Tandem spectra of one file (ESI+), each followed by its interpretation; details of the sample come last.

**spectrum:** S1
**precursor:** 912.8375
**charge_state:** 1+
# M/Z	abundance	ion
67.0550	20.8	C5H7+
71.0862	71.5	C5H11+
81.0704	20.4	C6H9+
85.1017	39.2	C6H13+
91.0547	19.5	C7H7+
93.0702	12.7	C7H9+
95.0859	19.9	C7H11+
105.0702	14.4	C8H9+
131.0854	12.7	C10H11+
565.5541	100.0	C37H73O3+
591.5707	21.0	C39H75O3+
611.5389	24.2	C41H71O3+
625.5165	13.0
639.5732	23.0	C43H75O3+
Annotation: Tentative composition C59H110NO5+. Observed at 1002 s. CE 40.

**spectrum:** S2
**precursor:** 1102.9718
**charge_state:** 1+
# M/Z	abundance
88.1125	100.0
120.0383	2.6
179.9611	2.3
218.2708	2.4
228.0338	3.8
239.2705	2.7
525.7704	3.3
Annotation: Tentative composition C72H128NO6+. This scan alone may not settle the call. Observed at 1002 s. CE 40.

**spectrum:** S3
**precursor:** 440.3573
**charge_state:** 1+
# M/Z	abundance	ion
57.0707	26.7	C4H9+
58.0659	12.3
60.0815	18.1
71.0862	12.3	C5H11+
85.1016	11.0	C6H13+
88.1126	52.8
89.0602	100.0	C4H9O2+
102.1281	28.9
133.0859	60.2	C6H13O3+
177.1113	19.4
239.1488	15.5	C10H23O6+
283.1746	72.7	C12H27O7+
388.6965	10.9
423.3310	19.7	C22H47O7+
Annotation: Tentative composition C22H50NO7+. Observed at 1003 s. CE 40.

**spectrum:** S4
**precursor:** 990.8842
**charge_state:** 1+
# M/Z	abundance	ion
71.0863	7.3	C5H11+
81.0704	9.6	C6H9+
83.0860	5.9	C6H11+
85.1018	7.3	C6H13+
88.1126	100.0	C5H14N+
89.1157	15.9
93.0701	7.2	C7H9+
95.0858	8.0	C7H11+
97.1018	4.8	C7H13+
102.1280	36.0	C6H16N+
109.1011	4.6	C8H13+
298.0920	4.3
643.6017	9.8	C43H79O3+
662.6195	5.9
Annotation: Tentative composition C65H116NO5+. Another ion of the same compound would help confirm this. The spectrum may be mixed. Observed at 1003 s. CE 40.

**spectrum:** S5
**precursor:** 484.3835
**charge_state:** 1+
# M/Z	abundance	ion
57.0707	27.0	C4H9+
60.0817	14.0
71.0862	14.4	C5H11+
85.1017	18.9	C6H13+
88.1127	92.1
89.0601	100.0	C4H9O2+
102.1283	34.4
133.0861	56.2	C6H13O3+
177.0962	9.2
177.1115	22.2
239.1488	8.6	C10H23O6+
283.1758	11.4	C12H27O7+
327.2011	39.9	C14H31O8+
467.3554	12.4
Annotation: Tentative composition C24H54NO8+. Class: Organooxygen compounds. Observed at 1003 s. CE 40.

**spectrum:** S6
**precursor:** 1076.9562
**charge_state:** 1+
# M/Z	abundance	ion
88.1126	100.0	C5H14N+
Annotation: Tentative composition C68H127NNaO6+. Another ion of the same compound would help confirm this. Observed at 1004 s. CE 40.

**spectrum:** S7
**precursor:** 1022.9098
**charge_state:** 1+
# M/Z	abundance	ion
79.0547	29.2	C6H7+
81.0705	49.0	C6H9+
88.1124	42.7
91.0546	24.0	C7H7+
93.0704	38.1	C7H9+
95.0859	30.4	C7H11+
97.1009	18.2	C7H13+
102.1282	100.0
117.0711	21.0	C9H9+
174.0516	22.1
675.6224	29.7
725.6379	25.9	C47H83NO4+•
Annotation: Tentative composition C66H120NO6+. Observed at 1004 s. CE 40.

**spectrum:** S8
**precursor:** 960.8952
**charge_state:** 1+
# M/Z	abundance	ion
67.0550	9.7	C5H7+
69.0707	11.3	C5H9+
74.0970	25.2
81.0704	29.1	C6H9+
85.1021	7.8	C6H13+
88.1126	91.7
89.1160	11.7
95.0859	23.0	C7H11+
102.1280	100.0
116.1072	11.6
169.9968	8.3
192.1990	8.0
653.5878	8.8
903.1422	9.5
Annotation: Tentative composition C61H118NO6+. Observed at 1004 s. CE 40.

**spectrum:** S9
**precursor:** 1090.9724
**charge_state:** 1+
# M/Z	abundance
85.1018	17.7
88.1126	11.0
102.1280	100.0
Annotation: Small ions: 102.1280 C6H16N+, 88.1126 C5H14N+, 85.1018 C6H13+. No formula scored well. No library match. Observed at 1005 s. CE 40.

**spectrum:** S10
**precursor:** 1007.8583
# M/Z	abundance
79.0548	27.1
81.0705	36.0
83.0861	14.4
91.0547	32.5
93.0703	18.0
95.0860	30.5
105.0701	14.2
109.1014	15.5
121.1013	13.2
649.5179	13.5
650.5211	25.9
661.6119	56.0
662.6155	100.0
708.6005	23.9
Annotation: Small ions: 121.1013 C9H13+, 109.1014 C8H13+, 105.0701 C8H9+, 95.0860 C7H11+, 93.0703 C7H9+, 91.0547 C7H7+, 83.0861 C6H11+, 81.0705 C6H9+, 79.0548 C6H7+. Commonly read as 91.0547 (benzyl or tropylium), though other structures fit. No formula scored well. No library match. The spectrum may be mixed. Observed at 1005 s. CE 40.

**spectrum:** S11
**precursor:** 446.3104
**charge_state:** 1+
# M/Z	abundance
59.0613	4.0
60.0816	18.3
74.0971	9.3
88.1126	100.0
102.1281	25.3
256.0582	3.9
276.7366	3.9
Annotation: Tentative formulas, best first: C23H44NO7+ (score 0.80, explains 79%). If C23H44NO7+: fragment formulas: 102.1281 C6H16N+, 88.1126 C5H14N+, 74.0971 C4H12N+, 60.0816 C3H10N+. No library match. Observed at 1005 s. CE 40.

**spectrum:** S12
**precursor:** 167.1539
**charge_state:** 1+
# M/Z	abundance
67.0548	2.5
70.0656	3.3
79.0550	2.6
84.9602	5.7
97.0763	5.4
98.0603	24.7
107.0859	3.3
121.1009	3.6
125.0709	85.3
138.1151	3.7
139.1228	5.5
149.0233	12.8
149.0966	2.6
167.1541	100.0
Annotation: Tentative composition C10H19N2+. The spectrum may be mixed. Observed at 1005 s. CE 40.

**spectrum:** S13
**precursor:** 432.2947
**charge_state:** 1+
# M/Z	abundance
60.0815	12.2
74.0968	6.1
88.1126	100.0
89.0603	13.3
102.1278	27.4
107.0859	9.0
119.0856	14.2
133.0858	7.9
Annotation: Tentative formulas, best first: C22H42NO7+ (score 0.91, explains 100%). If C22H42NO7+: fragment formulas: 133.0858 C6H13O3+, 119.0856 C9H11+, 107.0859 C8H11+, 102.1278 C6H16N+, 89.0603 C4H9O2+, 88.1126 C5H14N+, 74.0968 C4H12N+, 60.0815 C3H10N+. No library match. The spectrum may be mixed. Observed at 1005 s. CE 40.

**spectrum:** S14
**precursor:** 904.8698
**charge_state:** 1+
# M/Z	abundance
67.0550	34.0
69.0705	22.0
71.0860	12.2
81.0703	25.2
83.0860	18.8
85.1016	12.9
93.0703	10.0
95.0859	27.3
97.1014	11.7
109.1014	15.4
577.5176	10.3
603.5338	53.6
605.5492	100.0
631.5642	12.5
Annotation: Small ions: 109.1014 C8H13+, 97.1014 C7H13+, 95.0859 C7H11+, 93.0703 C7H9+, 85.1016 C6H13+, 83.0860 C6H11+, 81.0703 C6H9+, 71.0860 C5H11+, 69.0705 C5H9+, 67.0550 C5H7+. No formula scored well. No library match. Observed at 1006 s. CE 40.

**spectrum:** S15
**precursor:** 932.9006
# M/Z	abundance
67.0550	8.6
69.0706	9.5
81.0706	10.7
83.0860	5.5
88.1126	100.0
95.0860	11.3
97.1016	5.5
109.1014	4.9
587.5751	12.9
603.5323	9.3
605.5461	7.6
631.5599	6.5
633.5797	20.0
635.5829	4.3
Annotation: Small ions: 97.1016 C7H13+, 95.0860 C7H11+, 88.1126 C5H14N+, 83.0860 C6H11+, 81.0706 C6H9+, 69.0706 C5H9+, 67.0550 C5H7+. No formula scored well. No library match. Observed at 1007 s. CE 40.

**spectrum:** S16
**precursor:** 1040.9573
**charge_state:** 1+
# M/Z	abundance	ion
74.0971	3.7
81.0708	2.1
85.1017	6.8	C6H13+
86.0969	5.7
88.1126	100.0
102.1280	26.3
124.9998	4.2
184.0732	18.1	C9H12O4+•
384.4581	2.2
401.4941	2.0
Annotation: Tentative composition C67H126NO6+. Class: Glycerolipids. Observed at 1007 s. CE 40.

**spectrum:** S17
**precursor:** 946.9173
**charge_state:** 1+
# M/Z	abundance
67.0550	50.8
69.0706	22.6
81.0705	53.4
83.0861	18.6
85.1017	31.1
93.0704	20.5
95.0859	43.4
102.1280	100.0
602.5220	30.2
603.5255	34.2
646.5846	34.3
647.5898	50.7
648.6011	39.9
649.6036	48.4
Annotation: Small ions: 102.1280 C6H16N+, 95.0859 C7H11+, 93.0704 C7H9+, 85.1017 C6H13+, 83.0861 C6H11+, 81.0705 C6H9+, 69.0706 C5H9+, 67.0550 C5H7+. No formula scored well. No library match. The spectrum may be mixed. Observed at 1007 s. CE 40.

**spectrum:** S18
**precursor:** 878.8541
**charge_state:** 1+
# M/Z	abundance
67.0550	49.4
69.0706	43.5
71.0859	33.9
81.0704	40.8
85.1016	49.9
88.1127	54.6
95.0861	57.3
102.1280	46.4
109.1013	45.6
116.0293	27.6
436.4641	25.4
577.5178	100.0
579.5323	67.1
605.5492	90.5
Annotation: Small ions: 109.1013 C8H13+, 102.1280 C6H16N+, 95.0861 C7H11+, 88.1127 C5H14N+, 85.1016 C6H13+, 81.0704 C6H9+, 71.0859 C5H11+, 69.0706 C5H9+, 67.0550 C5H7+. No formula scored well. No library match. Observed at 1007 s. CE 40.

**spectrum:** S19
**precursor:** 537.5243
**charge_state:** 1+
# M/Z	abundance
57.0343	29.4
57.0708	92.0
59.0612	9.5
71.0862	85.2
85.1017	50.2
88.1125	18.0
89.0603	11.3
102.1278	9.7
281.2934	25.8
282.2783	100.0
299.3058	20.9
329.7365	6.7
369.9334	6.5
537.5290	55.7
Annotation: Small ions: 102.1278 C6H16N+, 89.0603 C4H9O2+, 88.1125 C5H14N+, 85.1017 C6H13+, 71.0862 C5H11+, 59.0612 C2H7N2+, 57.0708 C4H9+, 57.0343 C3H5O+. No formula scored well. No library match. Observed at 1007 s. CE 40.

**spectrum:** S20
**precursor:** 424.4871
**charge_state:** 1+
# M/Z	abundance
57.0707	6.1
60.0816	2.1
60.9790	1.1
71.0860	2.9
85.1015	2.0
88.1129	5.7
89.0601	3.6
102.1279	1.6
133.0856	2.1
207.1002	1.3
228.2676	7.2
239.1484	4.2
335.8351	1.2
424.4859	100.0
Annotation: Small ions: 102.1279 C6H16N+, 89.0601 C4H9O2+, 88.1129 C5H14N+, 85.1015 C6H13+, 71.0860 C5H11+, 60.0816 C3H10N+, 57.0707 C4H9+. Commonly read as 89.0601 (polyethylene glycol unit), though other structures fit. No formula scored well. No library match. Observed at 1007 s. CE 40.

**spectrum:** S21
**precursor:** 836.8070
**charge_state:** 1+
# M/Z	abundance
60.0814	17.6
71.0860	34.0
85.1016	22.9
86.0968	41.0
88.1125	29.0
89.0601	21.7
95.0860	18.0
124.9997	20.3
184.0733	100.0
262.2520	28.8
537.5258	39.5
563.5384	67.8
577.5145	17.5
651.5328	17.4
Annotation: Small ions: 95.0860 C7H11+, 89.0601 C4H9O2+, 88.1125 C5H14N+, 86.0968 C5H12N+, 85.1016 C6H13+, 71.0860 C5H11+, 60.0814 C3H10N+. Commonly read as 89.0601 (polyethylene glycol unit), though other structures fit. No formula scored well. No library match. Observed at 1008 s. CE 40.

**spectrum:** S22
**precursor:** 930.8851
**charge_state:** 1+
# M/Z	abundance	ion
67.0549	47.4	C5H7+
69.0705	41.2	C5H9+
71.0860	22.3	C5H11+
79.0547	32.6	C6H7+
81.0702	65.8	C6H9+
88.1125	35.5	C5H14N+
93.0700	25.2	C7H9+
95.0859	38.2	C7H11+
97.1020	22.7	C7H13+
601.5145	28.6
603.5322	65.0
629.5458	29.5
631.5646	100.0	C41H75O4+
633.5771	31.4
Annotation: Tentative composition C60H116NO5+. Another ion of the same compound would help confirm this. Observed at 1009 s. CE 40.

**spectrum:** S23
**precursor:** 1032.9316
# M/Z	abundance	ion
79.0546	35.4	C6H7+
81.0704	37.1	C6H9+
88.1124	100.0	C5H14N+
95.0861	36.4	C7H11+
102.1279	81.3	C6H16N+
115.0227	27.8
116.1071	55.6	C6H14NO+
573.6741	34.2
647.4945	32.2
687.6234	91.3
719.7462	36.4	C52H95+
949.6682	33.1
Annotation: Tentative composition C68H122NO5+. Another ion of the same compound would help confirm this. Observed at 1009 s. CE 40.

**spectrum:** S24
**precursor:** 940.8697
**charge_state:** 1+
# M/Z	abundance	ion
67.0548	38.6	C5H7+
69.0705	32.7	C5H9+
71.0863	56.3	C5H11+
79.0549	19.1	C6H7+
81.0704	43.0	C6H9+
83.0861	41.1	C6H11+
85.1017	26.5	C6H13+
88.1125	41.1
95.0858	31.7	C7H11+
97.1017	37.4	C7H13+
594.5857	32.6	C38H76NO3+
641.5812	20.3
643.6008	100.0	C43H79O3+
710.0854	17.3
Annotation: Tentative composition C61H114NO5+. Observed at 1009 s. CE 40.

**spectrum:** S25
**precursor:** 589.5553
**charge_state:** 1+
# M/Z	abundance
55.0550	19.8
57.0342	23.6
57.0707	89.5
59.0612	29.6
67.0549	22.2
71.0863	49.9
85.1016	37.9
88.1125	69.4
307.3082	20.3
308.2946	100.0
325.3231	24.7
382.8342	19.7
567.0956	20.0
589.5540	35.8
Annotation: Composition C39H73O3+; not identified further. This scan alone may not settle the call. Observed at 1009 s. CE 40.

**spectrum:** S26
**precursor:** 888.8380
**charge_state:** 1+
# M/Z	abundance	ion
69.0705	30.4	C5H9+
71.0861	100.0	C5H11+
85.1017	54.9	C6H13+
88.1126	67.4
102.1282	27.1
565.5544	78.3	C37H73O3+
589.5539	66.4	C39H73O3+
591.5716	66.2	C39H75O3+
615.5673	87.0
626.1370	31.0
860.8967	28.8
Annotation: Tentative composition C57H110NO5+. Class: Glycerolipids. Observed at 1011 s. CE 40.

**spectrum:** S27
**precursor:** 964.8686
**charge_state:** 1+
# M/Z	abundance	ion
67.0539	11.8	C5H7+
69.0695	10.0	C5H9+
71.0851	33.5	C5H11+
79.0536	10.3	C6H7+
81.0693	12.7	C6H9+
83.0849	7.9	C6H11+
85.1005	27.3	C6H13+
91.0534	12.1
93.0689	8.8
95.0846	10.2
311.2358	9.2
619.6012	100.0	C41H79O3+
649.5188	12.6
665.5855	20.6	C45H77O3+
Annotation: Tentative composition C63H114NO5+. Observed at 1011 s. CE 40.

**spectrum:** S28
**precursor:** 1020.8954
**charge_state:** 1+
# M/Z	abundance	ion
74.0970	12.0
79.0548	18.5	C6H7+
81.0705	25.5	C6H9+
91.0546	21.9	C7H7+
93.0703	16.0	C7H9+
95.0859	24.3	C7H11+
105.0702	10.0	C8H9+
109.1014	10.0	C8H13+
121.1013	9.0	C9H13+
131.0854	9.0	C10H11+
293.2253	9.6
649.5178	21.2	C43H69O4+
675.6281	100.0	C44H83O4+
721.6094	22.6
Annotation: Tentative composition C66H118NO6+. Observed at 1011 s. CE 40.

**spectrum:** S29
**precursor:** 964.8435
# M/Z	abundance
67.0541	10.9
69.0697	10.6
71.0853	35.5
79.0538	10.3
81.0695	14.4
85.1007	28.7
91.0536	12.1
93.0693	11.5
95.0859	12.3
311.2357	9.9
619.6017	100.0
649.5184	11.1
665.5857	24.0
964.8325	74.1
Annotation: Small ions: 95.0859 C7H11+, 93.0693 C7H9+, 91.0536 C7H7+, 85.1007 C6H13+, 81.0695 C6H9+, 79.0538 C6H7+, 71.0853 C5H11+, 69.0697 C5H9+, 67.0541 C5H7+. No formula scored well. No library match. The spectrum may be mixed. Observed at 1011 s. CE 40.

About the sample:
Source: Mus musculus
Mass spectrometer: Thermo Q Exactive Plus Orbitrap
This injection: treatment: transverse aortic constriction; method: positive ion mode, reversed phase C18; material: heart; time: 3 days post-surgery; genotype: Fgf21 floxed control (wild type); sample source: Heart
Project: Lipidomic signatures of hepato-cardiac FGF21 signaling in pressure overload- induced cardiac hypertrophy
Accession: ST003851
